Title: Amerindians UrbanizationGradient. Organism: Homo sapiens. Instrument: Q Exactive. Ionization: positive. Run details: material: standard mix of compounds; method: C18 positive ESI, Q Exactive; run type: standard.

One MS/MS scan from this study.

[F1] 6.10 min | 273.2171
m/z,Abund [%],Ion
228.1597,100,C12H22NO3+ (C2H7N lost)
273.2170,60,C14H29N2O3+ precursor
212.1646,53,C12H22NO2+ (C2H7NO lost)
174.0089,10,
165.0087,9,
210.1496,6,C12H20NO2+ (C2H9NO lost)
212.1281,6,
229.1625,6,
189.1125,6,
86.0966,4,C5H12N+
213.1674,4,
228.1226,4,
146.9978,4,
173.1179,2,
227.1472,2,
255.2079,2,
107.0855,1,
58.0658,1,
125.0961,1,
149.0826,1,
97.1016,1,
ID: Ion formula probably C14H29N2O3+.
Structure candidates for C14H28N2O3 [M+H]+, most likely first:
- 21% 9-[3-(dimethylamino)propylamino]-9-oxononanoic acid, CN(C)CCCNC(=O)CCCCCCCC(=O)O
- 79% not listed
